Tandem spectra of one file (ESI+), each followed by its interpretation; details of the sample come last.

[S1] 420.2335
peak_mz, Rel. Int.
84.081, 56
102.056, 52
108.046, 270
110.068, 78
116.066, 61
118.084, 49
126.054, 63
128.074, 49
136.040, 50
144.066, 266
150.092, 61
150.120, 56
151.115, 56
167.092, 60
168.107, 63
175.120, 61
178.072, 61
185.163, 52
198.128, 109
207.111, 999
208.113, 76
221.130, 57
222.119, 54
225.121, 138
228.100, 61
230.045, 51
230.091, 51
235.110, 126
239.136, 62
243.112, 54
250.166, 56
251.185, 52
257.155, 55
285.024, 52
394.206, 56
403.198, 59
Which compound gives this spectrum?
By mass alone: 150.092 C9H12NO+, 144.066 C6H10NO3+, 84.081 C5H10N+. Retention time: 2.4 min.

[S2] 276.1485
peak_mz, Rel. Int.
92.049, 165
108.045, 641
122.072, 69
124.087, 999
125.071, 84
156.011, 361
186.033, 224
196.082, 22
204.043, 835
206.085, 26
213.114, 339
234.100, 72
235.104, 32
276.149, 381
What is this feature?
By mass alone: 125.071 C6H9N2O+, 124.087 C6H10N3+, 122.072 C6H8N3+, 92.049 C6H6N+. Retention time: 2.5 min.

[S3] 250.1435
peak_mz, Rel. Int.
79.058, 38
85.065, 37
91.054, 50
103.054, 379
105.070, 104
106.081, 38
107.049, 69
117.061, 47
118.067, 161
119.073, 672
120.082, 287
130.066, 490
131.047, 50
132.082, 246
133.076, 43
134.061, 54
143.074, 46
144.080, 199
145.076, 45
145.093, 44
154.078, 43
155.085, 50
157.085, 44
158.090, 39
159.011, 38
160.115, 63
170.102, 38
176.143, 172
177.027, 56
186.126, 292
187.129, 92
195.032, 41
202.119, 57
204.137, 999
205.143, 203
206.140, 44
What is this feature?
Composition C14H20NO3+; not identified further. Retention time: 2.5 min.

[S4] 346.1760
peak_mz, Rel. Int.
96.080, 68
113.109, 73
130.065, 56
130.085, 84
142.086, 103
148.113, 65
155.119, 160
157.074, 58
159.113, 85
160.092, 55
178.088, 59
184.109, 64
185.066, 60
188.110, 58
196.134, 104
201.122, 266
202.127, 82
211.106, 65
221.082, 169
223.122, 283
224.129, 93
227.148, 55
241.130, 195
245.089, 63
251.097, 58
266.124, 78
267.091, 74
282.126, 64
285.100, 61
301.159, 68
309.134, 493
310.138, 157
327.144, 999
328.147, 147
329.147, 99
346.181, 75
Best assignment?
By mass alone: 159.113 C7H15N2O2+, 142.086 C7H12NO2+, 130.065 C9H8N+. Retention time: 2.5 min.

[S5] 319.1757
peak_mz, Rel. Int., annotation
100.039, 103, C4H6NO2+
110.070, 136, 
120.081, 227, C8H10N+
124.075, 113, C7H10NO+
138.057, 107, 
154.063, 98, 
158.118, 103, C8H16NO2+
159.058, 103, 
163.121, 133, 
174.063, 125, 
174.100, 254, 
175.081, 224, 
177.106, 90, 
183.038, 117, 
187.115, 144, 
188.084, 116, C12H12O2+•
191.118, 95, C11H15N2O+
192.135, 168, C7H18N3O3+
199.132, 90, 
200.145, 141, 
202.098, 138, C11H12N3O+
203.111, 97, 
204.130, 96, 
206.086, 155, 
211.132, 90, C12H19O3+
218.131, 464, 
219.141, 126, 
220.144, 479, C12H18N3O+ (C4H5NO2 lost)
230.164, 999, C14H20N3+ (C2H3NO3 lost)
231.139, 94, 
234.102, 122, C15H12N3+ (CH11NO3 lost)
243.104, 126, 
256.144, 248, C15H18N3O+ (CH5NO2 lost)
258.162, 109, 
273.175, 96, 
319.173, 158, C16H23N4O3+ (precursor)
What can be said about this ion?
Tentative composition C16H23N4O3+. Retention time: 2.5 min.

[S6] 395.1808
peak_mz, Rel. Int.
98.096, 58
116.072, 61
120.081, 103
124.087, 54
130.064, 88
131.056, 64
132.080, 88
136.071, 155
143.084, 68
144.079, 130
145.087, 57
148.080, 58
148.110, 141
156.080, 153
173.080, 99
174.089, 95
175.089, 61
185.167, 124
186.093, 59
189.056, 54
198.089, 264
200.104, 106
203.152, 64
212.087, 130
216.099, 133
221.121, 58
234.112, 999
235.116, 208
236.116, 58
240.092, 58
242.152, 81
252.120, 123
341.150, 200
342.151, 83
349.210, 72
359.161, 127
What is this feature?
Mass differences fit 2 H2O to 359.161, 3 H2O to 341.150. By mass alone: 124.087 C6H10N3+. Retention time: 2.6 min.

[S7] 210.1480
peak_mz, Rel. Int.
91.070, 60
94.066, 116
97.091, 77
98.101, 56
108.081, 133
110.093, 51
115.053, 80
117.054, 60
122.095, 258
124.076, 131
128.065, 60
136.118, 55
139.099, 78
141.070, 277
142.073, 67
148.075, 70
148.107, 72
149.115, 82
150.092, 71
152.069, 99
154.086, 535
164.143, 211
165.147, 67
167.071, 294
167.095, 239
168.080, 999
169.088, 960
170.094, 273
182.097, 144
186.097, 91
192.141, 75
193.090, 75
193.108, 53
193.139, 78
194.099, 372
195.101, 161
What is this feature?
Mass differences fit CH2O2 to 164.143, C4H8 to 154.086. By mass alone: 164.143 C11H18N+, 154.086 C8H12NO2+, 124.076 C7H10NO+, 108.081 C7H10N+. Retention time: 2.6 min.

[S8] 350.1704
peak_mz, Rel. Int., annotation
84.081, 110, C5H10N+
96.081, 101, C6H10N+
102.056, 79, C4H8NO2+
108.079, 66, 
109.040, 568, C5H5N2O+
120.080, 107, 
121.064, 128, C8H9O+
123.053, 52, 
129.104, 55, 
133.101, 61, C10H13+
135.105, 78, 
140.069, 803, 
149.069, 59, 
150.128, 524, C10H16N+
151.131, 91, 
152.142, 224, C10H18N+
153.145, 53, 
155.043, 147, 
155.081, 85, C7H11N2O2+
178.076, 66, 
178.124, 999, 
179.125, 139, 
181.110, 57, 
184.096, 89, 
192.107, 55, 
196.133, 825, C11H18NO2+
197.135, 81, 
205.017, 79, 
217.070, 63, 
223.026, 56, 
225.120, 60, 
234.130, 60, 
241.035, 117, 
262.147, 77, 
306.163, 52, 
332.101, 52, 
What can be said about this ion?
Tentative composition C17H24N3O5+. Retention time: 2.7 min.
Possible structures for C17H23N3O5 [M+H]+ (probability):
CCCn1c(C)cc(C(=O)COC(=O)CN2C(=O)CN(C)C2=O)c1C, p=0.15
none of these, p=0.85

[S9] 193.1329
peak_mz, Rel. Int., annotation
94.066, 32, 
107.051, 56, 
107.074, 43, 
108.079, 40, 
110.104, 30, 
118.068, 25, 
120.084, 47, 
122.064, 42, 
122.082, 27, 
132.079, 23, 
132.102, 23, 
133.085, 24, 
134.096, 46, C9H12N+ (C2H5NO lost)
135.044, 51, 
135.101, 72, 
136.110, 113, 
137.111, 33, 
142.065, 23, 
148.077, 79, 
148.113, 130, 
149.106, 48, 
150.091, 233, C9H12NO+ (C2H5N lost)
150.130, 37, 
151.098, 30, 
159.061, 27, 
162.098, 30, 
163.128, 27, 
164.106, 999, C10H14NO+ (CH3N lost)
165.110, 116, 
175.128, 52, 
176.104, 162, 
176.131, 65, 
181.094, 23, 
187.006, 23, 
191.154, 72, 
193.134, 135, C11H17N2O+ (precursor)
Which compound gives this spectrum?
Tentative composition C11H17N2O+. This spectrum alone may not be enough to confirm it. Retention time: 2.7 min.

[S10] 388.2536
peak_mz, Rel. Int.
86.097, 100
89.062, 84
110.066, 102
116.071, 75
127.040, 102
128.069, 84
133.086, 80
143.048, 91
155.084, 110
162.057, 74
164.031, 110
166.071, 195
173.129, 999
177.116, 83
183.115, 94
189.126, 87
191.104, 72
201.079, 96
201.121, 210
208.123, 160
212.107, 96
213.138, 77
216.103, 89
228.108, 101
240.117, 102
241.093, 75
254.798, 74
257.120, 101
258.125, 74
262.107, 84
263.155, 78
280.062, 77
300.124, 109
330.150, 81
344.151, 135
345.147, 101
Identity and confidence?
By mass alone: 133.086 C6H13O3+, 116.071 C5H10NO2+, 86.097 C5H12N+. Retention time: 2.8 min.

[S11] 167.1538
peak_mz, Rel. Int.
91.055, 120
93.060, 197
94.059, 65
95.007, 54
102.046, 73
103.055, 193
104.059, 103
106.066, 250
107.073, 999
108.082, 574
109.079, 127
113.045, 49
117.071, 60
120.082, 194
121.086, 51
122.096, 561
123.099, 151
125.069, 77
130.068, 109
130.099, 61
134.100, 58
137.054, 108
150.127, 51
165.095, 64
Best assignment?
Composition C10H19N2+; not identified further. Retention time: 2.8 min.

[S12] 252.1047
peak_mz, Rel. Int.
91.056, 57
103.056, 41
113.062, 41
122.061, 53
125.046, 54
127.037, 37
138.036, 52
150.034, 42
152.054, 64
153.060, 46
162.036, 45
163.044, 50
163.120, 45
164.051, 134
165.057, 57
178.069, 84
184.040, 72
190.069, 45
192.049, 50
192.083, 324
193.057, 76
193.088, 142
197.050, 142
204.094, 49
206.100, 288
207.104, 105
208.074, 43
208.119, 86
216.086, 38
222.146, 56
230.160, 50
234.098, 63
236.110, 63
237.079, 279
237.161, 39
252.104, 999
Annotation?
Mass differences fit CH2O2 to 206.100, C2H4O2 to 192.083. Retention time: 2.9 min.

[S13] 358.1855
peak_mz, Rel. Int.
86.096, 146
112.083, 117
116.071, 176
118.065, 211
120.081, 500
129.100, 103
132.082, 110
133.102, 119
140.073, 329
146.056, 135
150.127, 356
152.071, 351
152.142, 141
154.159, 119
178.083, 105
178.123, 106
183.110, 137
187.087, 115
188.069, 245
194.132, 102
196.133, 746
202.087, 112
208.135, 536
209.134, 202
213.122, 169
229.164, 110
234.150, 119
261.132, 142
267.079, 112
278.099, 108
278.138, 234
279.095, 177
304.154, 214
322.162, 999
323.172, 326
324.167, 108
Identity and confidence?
Tentative composition C17H28NO7+. Retention time: 2.9 min.

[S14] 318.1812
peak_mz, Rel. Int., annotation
86.097, 110, C5H12N+
98.099, 48, 
105.074, 47, 
110.072, 115, 
118.064, 116, C8H8N+
123.046, 70, 
132.084, 62, 
137.060, 54, C8H9O2+
144.082, 143, 
146.060, 466, C9H8NO+
155.084, 56, C12H11+
158.094, 43, 
159.093, 57, 
164.108, 44, C10H14NO+
167.070, 44, C9H11O3+
170.061, 108, 
184.114, 156, 
186.089, 53, 
187.117, 49, 
188.070, 999, C11H10NO2+
188.103, 68, C7H14N3O3+
189.075, 177, 
197.116, 45, C11H17O3+
198.086, 71, C8H12N3O3+
198.114, 47, 
199.135, 58, 
205.103, 61, 
210.125, 78, 
212.108, 44, 
221.125, 47, 
237.101, 56, 
240.151, 46, 
243.091, 51, 
256.126, 55, 
262.154, 44, C14H20N3O2+ (C3H4O lost)
273.130, 50, 
Identity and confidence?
C17H24N3O3+; most likely C17H23N3O3 as [M+H]+. No structure assigned. Retention time: 2.9 min.

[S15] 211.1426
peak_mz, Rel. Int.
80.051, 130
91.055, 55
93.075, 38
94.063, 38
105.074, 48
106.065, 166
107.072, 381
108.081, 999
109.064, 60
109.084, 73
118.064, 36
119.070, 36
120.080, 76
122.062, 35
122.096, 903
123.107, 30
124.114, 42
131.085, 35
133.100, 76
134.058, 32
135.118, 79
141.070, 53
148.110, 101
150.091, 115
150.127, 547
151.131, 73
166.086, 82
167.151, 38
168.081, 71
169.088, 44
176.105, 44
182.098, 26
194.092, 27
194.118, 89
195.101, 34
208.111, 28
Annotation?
By mass alone: 150.127 C10H16N+, 150.091 C9H12NO+, 122.096 C8H12N+, 120.080 C8H10N+, 108.081 C7H10N+, 106.065 C7H8N+. Retention time: 2.9 min.

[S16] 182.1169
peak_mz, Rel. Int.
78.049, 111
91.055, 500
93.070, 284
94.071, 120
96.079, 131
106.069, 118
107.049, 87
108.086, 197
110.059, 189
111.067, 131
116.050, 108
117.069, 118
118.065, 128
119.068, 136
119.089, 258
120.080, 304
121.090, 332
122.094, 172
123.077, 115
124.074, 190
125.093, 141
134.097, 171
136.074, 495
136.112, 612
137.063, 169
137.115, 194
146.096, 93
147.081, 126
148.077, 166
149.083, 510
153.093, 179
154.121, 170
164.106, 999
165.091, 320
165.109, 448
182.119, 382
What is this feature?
Composition C10H16NO2+; not identified further. Retention time: 3.0 min.

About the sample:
Source: Mus musculus
Instrument: impact
Study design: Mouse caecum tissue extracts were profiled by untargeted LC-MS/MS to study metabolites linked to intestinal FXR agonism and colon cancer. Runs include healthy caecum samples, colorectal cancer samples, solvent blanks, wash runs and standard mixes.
Health: healthy
Material: caecum tissue
Method: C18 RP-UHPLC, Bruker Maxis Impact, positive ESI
Extract: methanol-water (1:1)
Title: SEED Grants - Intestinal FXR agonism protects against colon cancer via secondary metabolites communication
